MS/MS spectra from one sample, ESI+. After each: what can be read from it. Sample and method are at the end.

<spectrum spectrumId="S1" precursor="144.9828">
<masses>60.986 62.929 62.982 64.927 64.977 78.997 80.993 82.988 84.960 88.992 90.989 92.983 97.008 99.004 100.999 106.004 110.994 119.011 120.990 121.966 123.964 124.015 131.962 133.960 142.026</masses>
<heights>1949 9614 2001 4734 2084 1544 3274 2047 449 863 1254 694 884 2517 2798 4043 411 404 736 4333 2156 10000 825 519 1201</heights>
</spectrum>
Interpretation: Ion formula probably C5H2N2NaS+. This spectrum alone may not be enough to confirm it. Some main peaks are unassigned, so the spectrum may be mixed. Elutes at 24.5 min.

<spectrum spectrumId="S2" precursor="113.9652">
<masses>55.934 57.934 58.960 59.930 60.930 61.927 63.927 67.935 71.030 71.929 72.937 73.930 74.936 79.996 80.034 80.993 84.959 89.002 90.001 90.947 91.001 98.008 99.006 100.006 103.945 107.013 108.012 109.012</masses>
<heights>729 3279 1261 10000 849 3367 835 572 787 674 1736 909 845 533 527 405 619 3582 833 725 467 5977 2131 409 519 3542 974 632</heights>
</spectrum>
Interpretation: Likely inorganic or metal-containing ion. This scan alone may not settle the call. (p = 0.55). Elutes at 24.6 min.

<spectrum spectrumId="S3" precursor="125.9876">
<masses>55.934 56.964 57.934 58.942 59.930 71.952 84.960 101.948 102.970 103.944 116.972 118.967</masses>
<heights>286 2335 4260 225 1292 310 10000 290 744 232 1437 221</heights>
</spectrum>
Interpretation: Likely inorganic or metal-containing ion. (p = 0.80). Elutes at 24.6 min.

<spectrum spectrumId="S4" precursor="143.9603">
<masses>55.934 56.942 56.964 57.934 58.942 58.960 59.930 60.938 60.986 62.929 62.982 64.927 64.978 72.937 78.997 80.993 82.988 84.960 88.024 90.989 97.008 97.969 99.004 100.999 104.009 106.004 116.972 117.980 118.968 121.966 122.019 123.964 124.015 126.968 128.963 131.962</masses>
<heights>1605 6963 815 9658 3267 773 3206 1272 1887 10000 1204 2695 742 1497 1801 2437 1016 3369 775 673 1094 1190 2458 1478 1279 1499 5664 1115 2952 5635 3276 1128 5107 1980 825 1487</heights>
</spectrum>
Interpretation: Likely inorganic or metal-containing ion. (p = 0.80). Elutes at 24.7 min.

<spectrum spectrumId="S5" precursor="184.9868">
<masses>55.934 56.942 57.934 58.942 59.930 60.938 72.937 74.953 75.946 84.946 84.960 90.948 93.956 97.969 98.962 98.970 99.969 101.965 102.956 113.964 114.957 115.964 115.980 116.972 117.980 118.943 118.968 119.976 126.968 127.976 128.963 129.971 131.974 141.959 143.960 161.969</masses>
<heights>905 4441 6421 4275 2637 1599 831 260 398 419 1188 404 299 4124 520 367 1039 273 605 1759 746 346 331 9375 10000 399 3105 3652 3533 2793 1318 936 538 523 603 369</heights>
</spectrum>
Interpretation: Likely inorganic or metal-containing ion. This scan alone may not settle the call. (p = 0.78). Elutes at 24.7 min.

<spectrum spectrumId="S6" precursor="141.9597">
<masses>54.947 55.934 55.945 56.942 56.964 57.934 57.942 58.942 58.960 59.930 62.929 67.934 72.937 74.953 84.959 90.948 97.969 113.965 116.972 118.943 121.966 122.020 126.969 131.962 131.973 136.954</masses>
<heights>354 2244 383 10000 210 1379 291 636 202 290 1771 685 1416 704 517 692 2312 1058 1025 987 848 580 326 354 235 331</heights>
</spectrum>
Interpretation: Likely inorganic or metal-containing ion. (p = 0.80). Elutes at 24.7 min.

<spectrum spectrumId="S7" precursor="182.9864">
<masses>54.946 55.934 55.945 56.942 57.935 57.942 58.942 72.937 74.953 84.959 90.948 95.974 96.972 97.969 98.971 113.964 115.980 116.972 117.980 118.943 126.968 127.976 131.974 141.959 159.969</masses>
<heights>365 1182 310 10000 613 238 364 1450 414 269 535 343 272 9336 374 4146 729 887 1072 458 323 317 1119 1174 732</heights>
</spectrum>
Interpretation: Likely inorganic or metal-containing ion. (p = 0.80). Elutes at 24.7 min.

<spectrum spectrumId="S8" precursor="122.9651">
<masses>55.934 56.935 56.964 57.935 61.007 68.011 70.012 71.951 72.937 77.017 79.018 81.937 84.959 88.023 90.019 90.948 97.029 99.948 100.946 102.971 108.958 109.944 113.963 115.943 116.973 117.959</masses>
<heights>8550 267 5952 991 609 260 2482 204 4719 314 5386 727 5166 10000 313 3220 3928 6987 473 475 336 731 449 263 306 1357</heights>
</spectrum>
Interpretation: Probably not a sample metabolite as such: iron adduct ion, FeC3H3N2+. (p = 0.97). Elutes at 24.7 min.

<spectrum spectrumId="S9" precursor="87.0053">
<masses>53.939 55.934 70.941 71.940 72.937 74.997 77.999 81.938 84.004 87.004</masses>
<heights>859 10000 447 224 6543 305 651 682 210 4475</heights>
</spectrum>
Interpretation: Likely inorganic or metal-containing ion. (p = 0.80). Elutes at 24.7 min.

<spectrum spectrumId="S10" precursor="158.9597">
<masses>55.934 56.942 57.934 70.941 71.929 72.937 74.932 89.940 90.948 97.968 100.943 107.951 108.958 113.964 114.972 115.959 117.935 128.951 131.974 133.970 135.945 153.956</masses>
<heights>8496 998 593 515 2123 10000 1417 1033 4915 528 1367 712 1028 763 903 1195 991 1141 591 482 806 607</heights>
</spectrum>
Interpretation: Likely inorganic or metal-containing ion. (p = 0.80). Elutes at 24.8 min.

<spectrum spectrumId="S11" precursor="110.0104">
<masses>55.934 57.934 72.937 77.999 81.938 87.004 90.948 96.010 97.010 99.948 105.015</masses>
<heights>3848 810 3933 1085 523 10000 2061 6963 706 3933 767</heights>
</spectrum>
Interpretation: Likely inorganic or metal-containing ion. This scan alone may not settle the call. (p = 0.76). Elutes at 25.5 min.

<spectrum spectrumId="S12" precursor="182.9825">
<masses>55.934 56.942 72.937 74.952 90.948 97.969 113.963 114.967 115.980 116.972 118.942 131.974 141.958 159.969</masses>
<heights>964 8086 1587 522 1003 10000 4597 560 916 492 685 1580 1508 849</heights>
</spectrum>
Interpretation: Likely inorganic or metal-containing ion. (p = 0.80). Elutes at 25.8 min.

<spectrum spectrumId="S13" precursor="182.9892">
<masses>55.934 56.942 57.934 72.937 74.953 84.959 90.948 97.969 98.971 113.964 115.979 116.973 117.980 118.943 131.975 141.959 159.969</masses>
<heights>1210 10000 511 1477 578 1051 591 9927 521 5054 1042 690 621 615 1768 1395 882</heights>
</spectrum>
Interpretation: Likely inorganic or metal-containing ion. (p = 0.80). Elutes at 26.3 min.

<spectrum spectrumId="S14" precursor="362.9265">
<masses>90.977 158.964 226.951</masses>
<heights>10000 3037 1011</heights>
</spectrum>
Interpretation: Probably not a sample metabolite as such: salt cluster ion, C5H5O10Na6+. (p = 0.94). Elutes at 28.0 min.

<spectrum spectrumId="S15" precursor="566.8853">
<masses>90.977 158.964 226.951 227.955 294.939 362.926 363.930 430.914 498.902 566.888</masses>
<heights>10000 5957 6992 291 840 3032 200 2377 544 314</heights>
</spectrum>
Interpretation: Likely inorganic or metal-containing ion. (p = 0.80). Elutes at 28.0 min.

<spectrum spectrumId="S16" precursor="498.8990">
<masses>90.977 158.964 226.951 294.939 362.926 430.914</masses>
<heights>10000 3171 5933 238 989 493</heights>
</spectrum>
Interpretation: Probably not a sample metabolite as such: salt cluster ion, C7H3O10F6Na6+. (p = 0.96). Elutes at 28.0 min.

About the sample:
Organism or sample type: Homo sapiens
MS platform: impact II
Preparation in this study: Standard mixture and urine analysed by reversed-phase LC, positive electrospray ionization, Bruker impact II QTOF, data-dependent acquisition; high and low sample amounts, triplicate injections.
Material: urine
Dose: Low concentration
Method: reversed-phase, positive mode
Study: MetaboLights MTBLS1572 - GNPS Comparison of Full-Scan, Data-Dependent, and Data-Independent Acquisition Modes in Liquid Chromatography-Mass Spectrometry Based Untargeted Metabolomics.
